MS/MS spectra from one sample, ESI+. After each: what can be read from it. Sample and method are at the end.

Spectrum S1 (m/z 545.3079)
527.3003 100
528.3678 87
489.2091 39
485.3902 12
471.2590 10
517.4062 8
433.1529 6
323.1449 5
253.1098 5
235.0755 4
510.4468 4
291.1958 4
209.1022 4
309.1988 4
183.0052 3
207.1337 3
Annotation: Ion formula probably C31H45O8+. This ion alone may not settle the call. Much of the strong signal is not assigned to this ion. Eluted at 19.5 min.

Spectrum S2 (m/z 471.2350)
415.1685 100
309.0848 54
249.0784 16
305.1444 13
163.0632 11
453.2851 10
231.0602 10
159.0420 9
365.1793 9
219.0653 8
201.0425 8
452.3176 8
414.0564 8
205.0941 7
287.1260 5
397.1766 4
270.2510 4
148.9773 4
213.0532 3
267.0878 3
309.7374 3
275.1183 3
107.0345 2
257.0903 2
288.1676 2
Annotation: Ion formula C27H35O7+; adduct and structure open. This scan alone may not settle the call. Much of the strong signal is not assigned to this ion. Eluted at 19.5 min.

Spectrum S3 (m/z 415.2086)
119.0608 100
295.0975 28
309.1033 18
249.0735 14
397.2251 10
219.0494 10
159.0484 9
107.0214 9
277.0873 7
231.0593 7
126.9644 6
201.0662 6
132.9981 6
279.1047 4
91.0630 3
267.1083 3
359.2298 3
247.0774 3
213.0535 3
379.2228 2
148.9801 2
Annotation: Ion formula C24H31O6+; adduct and structure open. This scan alone may not settle the call. Much of the strong signal is not assigned to this ion. Eluted at 19.5 min.

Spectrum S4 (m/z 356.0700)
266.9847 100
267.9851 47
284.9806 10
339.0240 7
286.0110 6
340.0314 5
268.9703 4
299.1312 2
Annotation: Reads as inorganic or metal-containing ion. This scan alone may not settle the call. Eluted at 19.7 min.

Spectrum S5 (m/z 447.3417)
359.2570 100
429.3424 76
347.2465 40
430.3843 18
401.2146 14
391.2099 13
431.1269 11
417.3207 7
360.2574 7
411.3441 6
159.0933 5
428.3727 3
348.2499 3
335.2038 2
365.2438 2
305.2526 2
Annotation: Ion formula probably C26H48NaO4+. This scan alone may not settle the call. Eluted at 19.8 min.

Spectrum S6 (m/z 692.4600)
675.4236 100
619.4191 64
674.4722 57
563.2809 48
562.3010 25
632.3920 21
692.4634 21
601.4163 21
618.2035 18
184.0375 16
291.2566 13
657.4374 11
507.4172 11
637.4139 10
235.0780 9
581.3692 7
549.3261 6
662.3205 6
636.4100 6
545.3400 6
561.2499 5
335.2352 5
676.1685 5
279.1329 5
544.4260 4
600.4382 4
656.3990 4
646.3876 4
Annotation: Ion formula probably C41H62N3O6+. This scan alone may not settle the call. Eluted at 19.8 min.

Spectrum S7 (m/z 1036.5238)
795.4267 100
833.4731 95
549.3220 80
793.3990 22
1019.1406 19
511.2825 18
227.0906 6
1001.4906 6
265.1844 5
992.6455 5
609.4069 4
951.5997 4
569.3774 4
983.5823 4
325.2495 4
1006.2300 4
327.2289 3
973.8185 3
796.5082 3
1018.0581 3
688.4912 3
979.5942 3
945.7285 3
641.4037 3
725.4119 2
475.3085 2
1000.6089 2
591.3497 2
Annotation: Ion formula probably C49H82NO22+. This scan alone may not settle the call. Eluted at 19.7 min.

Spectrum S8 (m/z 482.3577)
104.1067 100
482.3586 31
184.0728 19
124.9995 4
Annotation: Fragments: 184.0728 C5H15NO4P+, 104.1067 C5H14NO+. Likely the lipid LPC O-16:0 (C24H52NO6P, [M+H]+). Eluted at 19.5 min.

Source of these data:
Source: Homo sapiens
MS platform: LTQ Orbitrap Velos
Preparation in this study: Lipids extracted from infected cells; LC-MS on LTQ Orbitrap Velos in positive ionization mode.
Treatment: mock infection
Strain: 2B4
Time: 12 h post-infection
Method: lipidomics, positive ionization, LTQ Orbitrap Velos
Material: cells
Dose: MOI 5
Project: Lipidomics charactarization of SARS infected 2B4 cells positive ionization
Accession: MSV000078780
